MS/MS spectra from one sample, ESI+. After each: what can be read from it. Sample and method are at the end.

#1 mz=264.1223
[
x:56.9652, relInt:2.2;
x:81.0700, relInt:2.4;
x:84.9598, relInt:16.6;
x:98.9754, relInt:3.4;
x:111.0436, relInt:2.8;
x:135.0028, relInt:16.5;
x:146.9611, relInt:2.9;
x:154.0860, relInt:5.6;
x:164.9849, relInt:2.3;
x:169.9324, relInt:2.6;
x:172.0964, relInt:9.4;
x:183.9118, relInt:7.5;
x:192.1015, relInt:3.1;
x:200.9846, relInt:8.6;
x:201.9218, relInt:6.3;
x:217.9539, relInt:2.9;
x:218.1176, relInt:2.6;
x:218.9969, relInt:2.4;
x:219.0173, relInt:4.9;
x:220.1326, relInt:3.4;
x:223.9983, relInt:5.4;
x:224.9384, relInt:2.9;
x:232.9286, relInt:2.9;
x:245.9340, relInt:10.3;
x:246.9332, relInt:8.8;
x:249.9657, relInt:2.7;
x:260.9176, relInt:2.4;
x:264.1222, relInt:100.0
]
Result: Tentative composition C14H18NO4+. tR 0.4 min.

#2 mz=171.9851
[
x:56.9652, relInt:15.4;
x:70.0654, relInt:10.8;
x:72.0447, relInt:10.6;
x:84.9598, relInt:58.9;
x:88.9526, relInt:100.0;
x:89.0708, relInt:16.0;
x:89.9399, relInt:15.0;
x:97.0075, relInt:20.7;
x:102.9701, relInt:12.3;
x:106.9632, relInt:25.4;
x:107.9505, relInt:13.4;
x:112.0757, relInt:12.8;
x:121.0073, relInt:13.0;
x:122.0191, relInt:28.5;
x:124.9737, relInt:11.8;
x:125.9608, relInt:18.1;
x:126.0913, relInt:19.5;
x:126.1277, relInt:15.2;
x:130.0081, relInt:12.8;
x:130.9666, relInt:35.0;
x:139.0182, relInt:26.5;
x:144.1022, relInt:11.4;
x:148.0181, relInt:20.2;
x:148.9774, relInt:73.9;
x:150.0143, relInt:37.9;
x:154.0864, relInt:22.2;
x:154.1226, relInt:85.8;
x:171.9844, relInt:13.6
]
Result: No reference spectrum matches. No confident formula. tR 2.3 min.

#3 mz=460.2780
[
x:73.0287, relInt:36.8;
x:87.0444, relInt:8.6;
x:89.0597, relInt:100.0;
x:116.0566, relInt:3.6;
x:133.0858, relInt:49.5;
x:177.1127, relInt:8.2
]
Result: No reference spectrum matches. Ranked ion formulas (unconfirmed): C21H44NNaO6P+, score 0.24. Small ions: 133.0858 C6H13O3+, 89.0597 C4H9O2+, 87.0444 C4H7O2+, 73.0287 C3H5O2+. Commonly read as 133.0858 (polyethylene glycol unit), 89.0597 (polyethylene glycol unit), though other structures fit. tR 3.4 min.

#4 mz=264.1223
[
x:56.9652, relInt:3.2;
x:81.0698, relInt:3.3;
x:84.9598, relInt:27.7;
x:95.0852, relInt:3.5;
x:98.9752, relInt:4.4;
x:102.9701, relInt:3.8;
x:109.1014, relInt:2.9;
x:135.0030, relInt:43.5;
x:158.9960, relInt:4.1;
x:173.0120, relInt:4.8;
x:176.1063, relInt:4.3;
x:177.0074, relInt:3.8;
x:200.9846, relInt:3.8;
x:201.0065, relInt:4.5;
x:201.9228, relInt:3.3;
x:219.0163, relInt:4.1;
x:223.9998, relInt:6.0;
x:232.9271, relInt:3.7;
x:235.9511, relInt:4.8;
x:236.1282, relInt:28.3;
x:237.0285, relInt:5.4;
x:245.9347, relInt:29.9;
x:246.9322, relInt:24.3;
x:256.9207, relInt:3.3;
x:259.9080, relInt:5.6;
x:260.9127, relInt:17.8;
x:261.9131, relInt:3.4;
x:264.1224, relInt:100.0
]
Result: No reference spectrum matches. No confident formula. Neutral losses: CO to 236.1282. Small ions: 109.1014 C8H13+, 95.0852 C7H11+, 81.0698 C6H9+. tR 1.3 min.

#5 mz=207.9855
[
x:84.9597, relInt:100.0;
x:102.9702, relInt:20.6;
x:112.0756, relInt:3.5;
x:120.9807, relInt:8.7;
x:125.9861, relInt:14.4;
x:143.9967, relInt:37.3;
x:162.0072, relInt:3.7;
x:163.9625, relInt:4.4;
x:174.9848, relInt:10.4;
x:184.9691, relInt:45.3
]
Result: Reads as inorganic or metal-containing ion. tR 4.6 min.

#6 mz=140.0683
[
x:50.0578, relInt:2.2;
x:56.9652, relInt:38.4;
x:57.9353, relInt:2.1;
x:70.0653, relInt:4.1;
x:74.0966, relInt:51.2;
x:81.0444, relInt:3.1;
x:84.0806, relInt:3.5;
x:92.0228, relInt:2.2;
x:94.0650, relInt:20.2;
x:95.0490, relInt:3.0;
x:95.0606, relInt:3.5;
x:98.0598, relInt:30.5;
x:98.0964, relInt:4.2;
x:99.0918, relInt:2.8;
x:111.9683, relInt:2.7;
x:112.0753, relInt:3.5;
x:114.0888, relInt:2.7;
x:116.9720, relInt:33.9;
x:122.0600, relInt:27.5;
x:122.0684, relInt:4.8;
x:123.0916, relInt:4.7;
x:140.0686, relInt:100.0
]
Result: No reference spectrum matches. No confident formula. Small ions: 112.0753 C6H10NO+, 98.0598 C5H8NO+, 95.0606 C5H7N2+, 84.0806 C5H10N+, 81.0444 C4H5N2+, 70.0653 C4H8N+. tR 7.9 min.

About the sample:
Acquired on: Q Exactive
Study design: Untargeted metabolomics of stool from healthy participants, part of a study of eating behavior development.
Method: C18 RP-UHPLC, Q Exactive, positive mode
Run type: standard
Study: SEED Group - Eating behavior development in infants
